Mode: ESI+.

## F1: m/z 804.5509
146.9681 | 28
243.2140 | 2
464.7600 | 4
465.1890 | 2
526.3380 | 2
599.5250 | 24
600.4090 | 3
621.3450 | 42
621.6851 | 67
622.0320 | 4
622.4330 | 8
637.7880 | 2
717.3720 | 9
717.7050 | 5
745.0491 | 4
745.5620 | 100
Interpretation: Ion formula C44H80NNaO8P+; adduct and structure open. This scan alone may not settle the call. RT 9.7 min.

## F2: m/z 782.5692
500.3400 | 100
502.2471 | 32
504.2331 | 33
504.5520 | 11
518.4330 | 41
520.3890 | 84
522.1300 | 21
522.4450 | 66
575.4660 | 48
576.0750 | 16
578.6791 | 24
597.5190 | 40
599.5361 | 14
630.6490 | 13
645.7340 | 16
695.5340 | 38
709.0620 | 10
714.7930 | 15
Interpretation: Tentative composition C44H81NO8P+. RT 9.7 min.

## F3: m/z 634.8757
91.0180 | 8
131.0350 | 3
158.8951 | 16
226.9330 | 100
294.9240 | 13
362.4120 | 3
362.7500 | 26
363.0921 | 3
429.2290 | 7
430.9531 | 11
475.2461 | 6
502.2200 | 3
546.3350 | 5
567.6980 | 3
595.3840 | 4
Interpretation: Reads as inorganic or metal-containing ion. This scan alone may not settle the call. Estimated probability 0.78. RT 9.7 min.

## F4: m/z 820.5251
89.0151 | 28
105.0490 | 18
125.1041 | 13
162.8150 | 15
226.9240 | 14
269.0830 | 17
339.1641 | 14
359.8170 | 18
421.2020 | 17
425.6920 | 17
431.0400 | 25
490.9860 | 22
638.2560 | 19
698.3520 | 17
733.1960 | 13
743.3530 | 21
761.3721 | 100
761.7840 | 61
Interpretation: Tentative composition C44H80KNO8P+. This ion alone may not settle the call. RT 9.7 min.

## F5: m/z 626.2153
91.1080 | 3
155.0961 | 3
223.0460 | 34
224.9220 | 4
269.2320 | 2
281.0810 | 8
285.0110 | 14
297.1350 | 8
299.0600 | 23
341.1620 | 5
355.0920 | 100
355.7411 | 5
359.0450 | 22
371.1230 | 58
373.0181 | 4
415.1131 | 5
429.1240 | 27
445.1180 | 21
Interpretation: Reads as siloxane background ion. This scan alone may not settle the call. Estimated probability 0.93. RT 9.7 min.

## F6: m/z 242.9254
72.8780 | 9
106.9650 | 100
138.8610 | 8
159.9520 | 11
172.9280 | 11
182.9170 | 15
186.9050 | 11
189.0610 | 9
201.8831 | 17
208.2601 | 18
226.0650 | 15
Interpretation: Reads as inorganic or metal-containing ion. Estimated probability 0.65. RT 9.7 min.

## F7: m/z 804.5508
146.9551 | 35
221.7800 | 4
243.9501 | 4
247.2810 | 3
396.8871 | 5
429.3071 | 3
465.6540 | 3
500.3300 | 3
526.3590 | 3
532.7540 | 6
599.5720 | 28 "C39H76NaO2+"
621.5240 | 100 "C42H69O3+"
621.9790 | 9
628.7770 | 3
717.4480 | 20
745.5350 | 64 "C42H77NNaO6P+•"
746.4100 | 5
787.4661 | 3
Interpretation: Ion C44H80NNaO8P+, likely [M+Na]+ of C44H80NO8P; structure open. Likely class: Glycerophospholipids. This scan alone may not settle the call. Estimated probability 0.88. RT 9.7 min.

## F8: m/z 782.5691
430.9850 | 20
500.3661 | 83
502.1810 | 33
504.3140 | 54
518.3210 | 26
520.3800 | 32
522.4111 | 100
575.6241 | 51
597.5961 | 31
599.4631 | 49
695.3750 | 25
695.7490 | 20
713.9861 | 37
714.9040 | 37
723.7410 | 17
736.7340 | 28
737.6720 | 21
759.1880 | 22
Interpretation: Tentative composition C44H81NO8P+. Much of the strong signal is not assigned to this ion. RT 9.7 min.

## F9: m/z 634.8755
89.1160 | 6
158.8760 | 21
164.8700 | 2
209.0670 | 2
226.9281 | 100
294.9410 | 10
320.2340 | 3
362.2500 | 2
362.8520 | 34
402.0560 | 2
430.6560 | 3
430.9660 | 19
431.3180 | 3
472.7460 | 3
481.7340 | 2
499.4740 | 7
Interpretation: Reads as inorganic or metal-containing ion. Estimated probability 0.65. RT 9.7 min.

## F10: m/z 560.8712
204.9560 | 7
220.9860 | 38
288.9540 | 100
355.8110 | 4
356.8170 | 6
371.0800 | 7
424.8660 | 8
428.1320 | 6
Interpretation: Reads as inorganic or metal-containing ion. Estimated probability 0.65. RT 9.7 min.

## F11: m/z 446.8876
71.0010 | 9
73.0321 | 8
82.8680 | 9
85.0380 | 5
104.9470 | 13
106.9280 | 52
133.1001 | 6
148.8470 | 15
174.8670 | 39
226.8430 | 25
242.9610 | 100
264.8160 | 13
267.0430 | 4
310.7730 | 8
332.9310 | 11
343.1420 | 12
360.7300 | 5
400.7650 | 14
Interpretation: Reads as inorganic or metal-containing ion. Estimated probability 0.65. RT 9.8 min.

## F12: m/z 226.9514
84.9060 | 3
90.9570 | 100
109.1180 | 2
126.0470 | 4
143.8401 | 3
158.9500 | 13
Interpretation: Reads as inorganic or metal-containing ion. Estimated probability 0.65. RT 9.8 min.

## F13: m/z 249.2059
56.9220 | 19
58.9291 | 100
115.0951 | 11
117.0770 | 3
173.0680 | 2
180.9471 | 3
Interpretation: Ion formula C13H29O4+; adduct and structure open. This scan alone may not settle the call. Much of the strong signal is not assigned to this ion. RT 9.8 min.

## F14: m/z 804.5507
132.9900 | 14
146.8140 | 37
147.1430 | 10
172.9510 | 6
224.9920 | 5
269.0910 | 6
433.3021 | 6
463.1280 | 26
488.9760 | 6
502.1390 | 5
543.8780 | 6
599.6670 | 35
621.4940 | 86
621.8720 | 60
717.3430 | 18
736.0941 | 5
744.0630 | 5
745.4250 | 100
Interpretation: Tentative composition C44H80NNaO8P+. RT 9.8 min.

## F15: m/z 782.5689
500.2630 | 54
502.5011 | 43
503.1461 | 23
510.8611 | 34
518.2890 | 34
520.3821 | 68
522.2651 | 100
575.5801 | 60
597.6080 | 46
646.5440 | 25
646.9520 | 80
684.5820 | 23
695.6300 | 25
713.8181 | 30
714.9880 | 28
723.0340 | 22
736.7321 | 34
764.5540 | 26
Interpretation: Tentative composition C44H81NO8P+. Much of the strong signal is not assigned to this ion. RT 9.8 min.

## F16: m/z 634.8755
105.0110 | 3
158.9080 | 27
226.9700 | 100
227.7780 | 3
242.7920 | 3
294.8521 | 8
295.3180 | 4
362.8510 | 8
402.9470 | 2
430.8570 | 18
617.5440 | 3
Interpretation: Reads as inorganic or metal-containing ion. Estimated probability 0.80. RT 9.8 min.

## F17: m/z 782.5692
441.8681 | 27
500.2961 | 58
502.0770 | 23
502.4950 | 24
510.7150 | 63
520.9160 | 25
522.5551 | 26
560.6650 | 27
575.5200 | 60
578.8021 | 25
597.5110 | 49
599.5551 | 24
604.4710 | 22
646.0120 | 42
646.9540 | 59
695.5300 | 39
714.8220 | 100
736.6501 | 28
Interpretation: Tentative composition C44H81NO8P+. Much of the strong signal is not assigned to this ion. RT 9.9 min.

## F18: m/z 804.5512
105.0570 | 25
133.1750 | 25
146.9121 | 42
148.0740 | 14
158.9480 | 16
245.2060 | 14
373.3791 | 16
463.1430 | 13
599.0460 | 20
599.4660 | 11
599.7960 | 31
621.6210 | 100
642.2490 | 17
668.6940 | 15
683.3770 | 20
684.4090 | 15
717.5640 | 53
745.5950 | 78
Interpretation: Tentative composition C44H80NNaO8P+. This scan alone may not settle the call. RT 9.9 min.

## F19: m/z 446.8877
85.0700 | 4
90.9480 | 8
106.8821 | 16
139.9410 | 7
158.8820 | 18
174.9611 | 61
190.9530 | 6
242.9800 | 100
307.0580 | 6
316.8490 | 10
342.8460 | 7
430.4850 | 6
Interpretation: Reads as inorganic or metal-containing ion. Estimated probability 0.65. RT 9.9 min.

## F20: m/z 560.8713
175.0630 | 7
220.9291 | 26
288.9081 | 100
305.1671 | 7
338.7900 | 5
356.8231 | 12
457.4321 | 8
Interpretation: Reads as inorganic or metal-containing ion. Estimated probability 0.65. RT 9.9 min.

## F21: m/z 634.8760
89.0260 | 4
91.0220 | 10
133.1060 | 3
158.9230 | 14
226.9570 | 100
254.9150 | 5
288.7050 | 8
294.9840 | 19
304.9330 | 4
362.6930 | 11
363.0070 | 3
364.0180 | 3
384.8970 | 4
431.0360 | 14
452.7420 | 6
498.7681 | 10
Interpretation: Reads as inorganic or metal-containing ion. Estimated probability 0.65. RT 9.9 min.

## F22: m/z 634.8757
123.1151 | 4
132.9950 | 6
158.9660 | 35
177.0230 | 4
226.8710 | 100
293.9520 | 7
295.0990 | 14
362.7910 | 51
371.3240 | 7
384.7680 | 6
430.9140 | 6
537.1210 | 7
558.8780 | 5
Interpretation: Reads as inorganic or metal-containing ion. Estimated probability 0.65. RT 10.0 min.

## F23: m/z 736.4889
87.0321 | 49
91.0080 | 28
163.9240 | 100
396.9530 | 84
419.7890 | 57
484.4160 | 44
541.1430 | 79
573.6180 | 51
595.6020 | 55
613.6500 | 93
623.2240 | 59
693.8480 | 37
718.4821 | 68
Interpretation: Tentative composition C39H72NNaO8P+. This ion alone may not settle the call. RT 10.0 min.

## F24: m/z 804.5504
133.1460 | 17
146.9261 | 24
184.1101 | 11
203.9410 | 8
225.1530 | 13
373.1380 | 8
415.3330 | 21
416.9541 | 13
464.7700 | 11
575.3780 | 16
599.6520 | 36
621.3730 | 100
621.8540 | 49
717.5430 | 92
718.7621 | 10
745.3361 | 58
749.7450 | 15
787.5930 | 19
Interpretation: Tentative composition C44H80NNaO8P+. This scan alone may not settle the call. RT 10.1 min.

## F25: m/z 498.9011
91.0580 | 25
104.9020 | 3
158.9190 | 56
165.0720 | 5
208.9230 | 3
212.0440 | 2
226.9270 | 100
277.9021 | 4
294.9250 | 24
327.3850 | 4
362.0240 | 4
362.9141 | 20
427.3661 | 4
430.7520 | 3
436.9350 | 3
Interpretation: Reads as inorganic or metal-containing ion. Estimated probability 0.80. RT 10.1 min.

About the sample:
Organism: Komagataella phaffii
Mass spectrometer: Orbitrap ID-X
Run details: method: reverse phase, positive mode, MSn (MS3) on Orbitrap ID-X; material: yeast cells
Title: Komagataella phaffii lipids RP IDX
Tags: yeast, RP, lipids
Repository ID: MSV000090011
